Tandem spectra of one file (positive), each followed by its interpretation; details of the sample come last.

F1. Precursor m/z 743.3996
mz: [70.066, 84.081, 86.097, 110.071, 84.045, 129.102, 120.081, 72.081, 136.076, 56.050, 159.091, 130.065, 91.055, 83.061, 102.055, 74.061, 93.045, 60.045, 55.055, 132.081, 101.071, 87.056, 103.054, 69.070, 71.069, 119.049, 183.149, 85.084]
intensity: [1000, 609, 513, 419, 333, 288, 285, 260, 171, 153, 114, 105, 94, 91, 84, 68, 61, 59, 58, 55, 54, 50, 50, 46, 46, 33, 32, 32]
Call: Small ions: 120.081 C8H10N+, 110.071 C5H8N3+, 86.097 C5H12N+, 84.081 C5H10N+, 84.045 C4H6NO+, 72.081 C4H10N+, 70.066 C4H8N+, 56.050 C3H6N+. Often a marker: 120.081 (phenylalanine immonium), 110.071 (histidine immonium), 86.097 (leucine or isoleucine immonium); isomers are possible. It comes off at 2.5 min.

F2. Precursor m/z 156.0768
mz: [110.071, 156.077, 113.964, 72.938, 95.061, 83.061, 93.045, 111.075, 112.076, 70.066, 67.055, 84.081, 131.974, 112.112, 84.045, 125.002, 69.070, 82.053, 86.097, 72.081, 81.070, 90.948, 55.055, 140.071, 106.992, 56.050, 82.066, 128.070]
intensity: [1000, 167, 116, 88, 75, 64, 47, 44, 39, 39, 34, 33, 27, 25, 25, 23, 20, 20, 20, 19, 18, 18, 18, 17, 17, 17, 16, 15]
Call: Neutral losses: CH2O2 to 110.071. Tentatively histidine, NC(Cc1c[nH]cn1)C(=O)O (C6H9N3O2, [M+H]+). Class: Carboxylic acids and derivatives. It comes off at 0.6 min.
Structure candidates for C6H9N3O2 [M+H]+, most likely first: histidine, NC(Cc1c[nH]cn1)C(=O)O, p=0.65; [2-amino-2-(1H-imidazol-5-yl)ethyl] formate, NC(COC=O)c1cnc[nH]1, p=0.10; something else, p=0.25

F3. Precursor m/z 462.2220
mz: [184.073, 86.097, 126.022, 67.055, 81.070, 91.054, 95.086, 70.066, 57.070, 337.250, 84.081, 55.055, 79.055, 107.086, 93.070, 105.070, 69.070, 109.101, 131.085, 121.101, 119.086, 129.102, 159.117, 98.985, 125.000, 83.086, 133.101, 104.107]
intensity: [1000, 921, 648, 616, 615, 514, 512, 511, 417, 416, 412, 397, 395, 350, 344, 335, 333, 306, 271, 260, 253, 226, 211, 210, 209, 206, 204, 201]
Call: Small ions: 95.086 C7H11+, 91.054 C7H7+, 86.097 C5H12N+, 84.081 C5H10N+, 81.070 C6H9+, 70.066 C4H8N+, 67.055 C5H7+, 57.070 C4H9+. Often a marker: 91.054 (benzyl or tropylium), 84.081 (lysine or pipecolate immonium), 70.066 (proline immonium); isomers are possible. Ranked ion formulas (unconfirmed): C23H32N3O7+ (100% of fragment height). It comes off at 5.8 min.

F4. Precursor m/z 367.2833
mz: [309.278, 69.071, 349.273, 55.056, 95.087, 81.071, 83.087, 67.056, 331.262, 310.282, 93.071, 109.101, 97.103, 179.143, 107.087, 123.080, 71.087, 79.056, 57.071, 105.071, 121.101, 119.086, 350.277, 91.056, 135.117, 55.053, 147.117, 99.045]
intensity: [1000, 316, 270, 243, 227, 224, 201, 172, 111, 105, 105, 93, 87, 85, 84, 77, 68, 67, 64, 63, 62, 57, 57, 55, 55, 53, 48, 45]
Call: Neutral losses: H2O to 349.273. Ion formula C22H39O4+; adduct and structure open. This scan alone may not settle the call. It comes off at 3.0 min.

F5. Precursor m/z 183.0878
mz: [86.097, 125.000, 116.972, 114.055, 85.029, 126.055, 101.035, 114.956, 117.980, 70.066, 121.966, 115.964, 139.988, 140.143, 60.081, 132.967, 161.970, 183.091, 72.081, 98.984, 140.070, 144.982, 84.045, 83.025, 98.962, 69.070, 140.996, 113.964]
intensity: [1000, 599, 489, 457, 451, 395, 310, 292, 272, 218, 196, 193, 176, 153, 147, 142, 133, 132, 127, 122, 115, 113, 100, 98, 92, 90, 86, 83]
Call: Small ions: 114.055 C5H8NO2+, 101.035 C3H5N2O2+, 86.097 C5H12N+, 84.045 C4H6NO+, 83.025 C3H3N2O+, 72.081 C4H10N+, 70.066 C4H8N+, 60.081 C3H10N+. Often a marker: 86.097 (leucine or isoleucine immonium), 70.066 (proline immonium); isomers are possible. It comes off at 5.5 min.

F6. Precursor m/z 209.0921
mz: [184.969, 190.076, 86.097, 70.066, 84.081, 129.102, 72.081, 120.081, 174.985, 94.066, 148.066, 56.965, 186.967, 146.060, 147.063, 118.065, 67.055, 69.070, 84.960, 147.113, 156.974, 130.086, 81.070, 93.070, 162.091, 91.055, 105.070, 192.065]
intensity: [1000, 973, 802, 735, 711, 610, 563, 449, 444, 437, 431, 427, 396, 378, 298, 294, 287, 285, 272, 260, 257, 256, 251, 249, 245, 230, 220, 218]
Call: Neutral losses: NH3 to 192.065. Ion formula probably C10H13N2O3+. It comes off at 0.8 min.

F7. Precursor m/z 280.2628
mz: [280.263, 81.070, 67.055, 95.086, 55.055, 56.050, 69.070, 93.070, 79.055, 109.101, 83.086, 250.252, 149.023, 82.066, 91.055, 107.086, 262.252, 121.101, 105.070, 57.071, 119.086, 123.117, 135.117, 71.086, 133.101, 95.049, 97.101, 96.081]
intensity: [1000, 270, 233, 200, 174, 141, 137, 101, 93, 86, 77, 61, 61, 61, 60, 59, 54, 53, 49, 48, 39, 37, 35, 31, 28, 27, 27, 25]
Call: Neutral losses: CH2O to 250.252. A weak lead: SPB 18:2;O2, C18H35NO2, [M+H-H2O]+. It comes off at 2.8 min.

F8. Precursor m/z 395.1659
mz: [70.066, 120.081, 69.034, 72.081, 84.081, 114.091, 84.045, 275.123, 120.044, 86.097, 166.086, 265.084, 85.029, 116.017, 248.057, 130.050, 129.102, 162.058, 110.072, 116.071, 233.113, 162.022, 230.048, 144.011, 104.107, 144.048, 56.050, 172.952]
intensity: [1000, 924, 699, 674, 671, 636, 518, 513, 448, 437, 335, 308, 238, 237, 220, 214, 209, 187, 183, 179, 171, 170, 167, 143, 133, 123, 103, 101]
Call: Neutral losses: C6H10O5 to 233.113. Small ions: 120.081 C8H10N+, 86.097 C5H12N+, 85.029 C4H5O2+, 84.081 C5H10N+, 84.045 C4H6NO+, 72.081 C4H10N+, 70.066 C4H8N+, 69.034 C4H5O+. Often a marker: 120.081 (phenylalanine immonium), 86.097 (leucine or isoleucine immonium), 84.081 (lysine or pipecolate immonium); isomers are possible. Ranked ion formulas (unconfirmed): C16H31N2O5S2+ (93% of fragment height). It comes off at 0.6 min.

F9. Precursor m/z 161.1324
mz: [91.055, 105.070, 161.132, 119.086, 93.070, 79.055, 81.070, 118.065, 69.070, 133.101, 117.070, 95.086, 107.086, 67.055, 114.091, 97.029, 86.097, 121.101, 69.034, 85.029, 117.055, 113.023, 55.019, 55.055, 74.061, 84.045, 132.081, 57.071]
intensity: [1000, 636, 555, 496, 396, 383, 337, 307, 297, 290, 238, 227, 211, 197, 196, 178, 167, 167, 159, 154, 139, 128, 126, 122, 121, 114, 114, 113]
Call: Neutral losses: C2H4 to 133.101, C3H6 to 119.086, C4H8 to 105.070, C5H8 to 93.070. Small ions: 133.101 C10H13+, 119.086 C9H11+, 105.070 C8H9+, 93.070 C7H9+, 91.055 C7H7+, 81.070 C6H9+, 79.055 C6H7+, 69.070 C5H9+. Often a marker: 91.055 (benzyl or tropylium); isomers are possible. It comes off at 0.2 min.

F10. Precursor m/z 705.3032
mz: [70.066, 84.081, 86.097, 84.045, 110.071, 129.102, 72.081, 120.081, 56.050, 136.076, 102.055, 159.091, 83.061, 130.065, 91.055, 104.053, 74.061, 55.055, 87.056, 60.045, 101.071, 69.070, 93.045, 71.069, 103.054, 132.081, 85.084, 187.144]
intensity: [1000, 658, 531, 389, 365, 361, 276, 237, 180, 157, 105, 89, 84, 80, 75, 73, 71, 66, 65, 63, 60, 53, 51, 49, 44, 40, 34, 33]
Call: Small ions: 120.081 C8H10N+, 110.071 C5H8N3+, 86.097 C5H12N+, 84.081 C5H10N+, 84.045 C4H6NO+, 72.081 C4H10N+, 70.066 C4H8N+, 56.050 C3H6N+. Often a marker: 120.081 (phenylalanine immonium), 110.071 (histidine immonium), 86.097 (leucine or isoleucine immonium); isomers are possible. Ranked ion formulas (unconfirmed): C26H49N4O18+ (97% of fragment height). It comes off at 2.5 min.

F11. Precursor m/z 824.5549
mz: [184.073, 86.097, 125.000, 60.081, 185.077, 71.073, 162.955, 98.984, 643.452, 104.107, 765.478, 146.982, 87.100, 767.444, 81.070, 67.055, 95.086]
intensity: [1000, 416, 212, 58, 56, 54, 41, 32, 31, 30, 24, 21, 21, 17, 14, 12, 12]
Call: Probably PC 36:2, C44H84NO8P, as [M+K]+. This ion alone may not settle the call. It comes off at 3.3 min.

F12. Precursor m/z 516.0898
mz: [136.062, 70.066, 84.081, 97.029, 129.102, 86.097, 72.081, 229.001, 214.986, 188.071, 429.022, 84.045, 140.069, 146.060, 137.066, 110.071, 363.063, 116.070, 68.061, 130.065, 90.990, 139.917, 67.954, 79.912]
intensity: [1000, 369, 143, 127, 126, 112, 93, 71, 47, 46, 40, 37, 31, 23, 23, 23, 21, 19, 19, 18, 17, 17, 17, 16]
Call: Small ions: 97.029 C5H5O2+, 86.097 C5H12N+, 84.081 C5H10N+, 72.081 C4H10N+, 70.066 C4H8N+. Often a marker: 70.066 (proline immonium); isomers are possible. It comes off at 1.3 min.

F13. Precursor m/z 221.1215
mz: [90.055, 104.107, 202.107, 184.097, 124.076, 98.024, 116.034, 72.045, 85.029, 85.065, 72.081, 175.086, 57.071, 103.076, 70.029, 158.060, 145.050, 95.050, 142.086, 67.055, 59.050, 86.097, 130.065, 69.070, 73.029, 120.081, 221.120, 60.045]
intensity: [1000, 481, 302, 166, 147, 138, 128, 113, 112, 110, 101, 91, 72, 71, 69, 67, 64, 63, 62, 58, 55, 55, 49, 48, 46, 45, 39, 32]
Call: Tentatively pantothenic acid, CC(C)(CO)C(O)C(=O)NCCC(=O)O (C9H17NO5, [M+H]+). What was isolated is the M+1 isotope of that ion. It comes off at 0.6 min.

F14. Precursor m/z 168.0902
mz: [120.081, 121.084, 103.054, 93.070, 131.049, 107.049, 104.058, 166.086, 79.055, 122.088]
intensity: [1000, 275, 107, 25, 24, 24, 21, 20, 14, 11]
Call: Small ions: 120.081 C8H10N+, 103.054 C8H7+. Often a marker: 120.081 (phenylalanine immonium); isomers are possible. It comes off at 0.7 min.

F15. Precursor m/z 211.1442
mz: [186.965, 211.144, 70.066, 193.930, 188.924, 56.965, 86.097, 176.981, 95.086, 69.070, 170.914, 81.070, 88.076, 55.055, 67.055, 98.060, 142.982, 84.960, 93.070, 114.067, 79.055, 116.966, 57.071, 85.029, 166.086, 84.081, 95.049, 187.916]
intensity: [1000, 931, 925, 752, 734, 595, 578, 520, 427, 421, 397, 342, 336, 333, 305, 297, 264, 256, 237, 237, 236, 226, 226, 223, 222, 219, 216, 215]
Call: Ion formula probably C11H19N2O2+. It comes off at 1.9 min.

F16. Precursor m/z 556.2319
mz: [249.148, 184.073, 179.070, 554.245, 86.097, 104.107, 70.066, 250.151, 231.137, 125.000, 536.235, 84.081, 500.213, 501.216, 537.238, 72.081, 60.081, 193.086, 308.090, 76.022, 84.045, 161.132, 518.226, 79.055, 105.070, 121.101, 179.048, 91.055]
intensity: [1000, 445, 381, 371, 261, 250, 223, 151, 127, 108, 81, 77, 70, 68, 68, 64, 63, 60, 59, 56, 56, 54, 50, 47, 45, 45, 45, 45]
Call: Small ions: 161.132 C12H17+, 104.107 C5H14NO+, 86.097 C5H12N+, 84.081 C5H10N+, 84.045 C4H6NO+, 72.081 C4H10N+, 70.066 C4H8N+, 60.081 C3H10N+. Often a marker: 104.107 (choline), 70.066 (proline immonium); isomers are possible. It comes off at 2.5 min.

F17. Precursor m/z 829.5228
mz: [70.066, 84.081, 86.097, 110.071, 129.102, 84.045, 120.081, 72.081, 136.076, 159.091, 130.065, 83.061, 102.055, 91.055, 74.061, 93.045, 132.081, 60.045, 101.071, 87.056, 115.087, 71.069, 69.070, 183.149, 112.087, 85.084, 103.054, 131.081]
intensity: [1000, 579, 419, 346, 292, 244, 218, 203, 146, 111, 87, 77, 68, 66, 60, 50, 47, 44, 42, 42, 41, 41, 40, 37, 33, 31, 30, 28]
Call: Small ions: 159.091 C10H11N2+, 120.081 C8H10N+, 110.071 C5H8N3+, 86.097 C5H12N+, 84.081 C5H10N+, 84.045 C4H6NO+, 72.081 C4H10N+, 70.066 C4H8N+. Often a marker: 120.081 (phenylalanine immonium), 110.071 (histidine immonium), 86.097 (leucine or isoleucine immonium); isomers are possible. It comes off at 2.5 min.

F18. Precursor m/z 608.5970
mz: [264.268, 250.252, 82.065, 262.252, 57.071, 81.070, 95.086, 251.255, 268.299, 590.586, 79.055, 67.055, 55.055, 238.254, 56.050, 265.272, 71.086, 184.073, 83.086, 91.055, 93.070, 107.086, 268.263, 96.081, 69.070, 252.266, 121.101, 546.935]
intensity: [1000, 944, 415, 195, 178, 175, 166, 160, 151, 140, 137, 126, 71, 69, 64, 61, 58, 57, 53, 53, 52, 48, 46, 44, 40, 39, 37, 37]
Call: Neutral losses: H2O to 590.586. A weak lead: Cer 39:1;O2, C39H77NO3, [M+H]+. It comes off at 5.0 min.

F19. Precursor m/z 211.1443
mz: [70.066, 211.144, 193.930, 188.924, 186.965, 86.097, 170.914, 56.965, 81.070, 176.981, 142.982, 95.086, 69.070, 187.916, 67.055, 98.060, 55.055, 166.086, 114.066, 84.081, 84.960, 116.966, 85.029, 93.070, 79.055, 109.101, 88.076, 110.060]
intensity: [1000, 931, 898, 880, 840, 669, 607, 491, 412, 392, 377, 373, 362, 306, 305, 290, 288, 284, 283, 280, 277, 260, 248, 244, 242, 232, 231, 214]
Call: C11H19N2O2+; most likely C11H15NO2 as [M+NH4]+. No structure assigned. It comes off at 1.4 min.

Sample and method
Species: Mus musculus
MS platform: Q Exactive Plus
Study design: Mice infected with Trypanosoma cruzi were treated with carnitine, benznidazole or vehicle, and compared with uninfected mice. Liver and oesophagus metabolomes were profiled at day 17 after infection to test how carnitine supplementation alters infection-induced metabolic changes.
Preparation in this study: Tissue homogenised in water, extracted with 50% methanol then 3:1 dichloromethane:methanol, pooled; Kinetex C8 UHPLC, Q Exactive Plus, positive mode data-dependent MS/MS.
This injection: health: acute Chagas disease; treatment: infected, carnitine; method: C8 column, positive mode, Q Exactive Plus; strain: C3H/HeJ; time: 17 days after infection; material: liver
Dataset: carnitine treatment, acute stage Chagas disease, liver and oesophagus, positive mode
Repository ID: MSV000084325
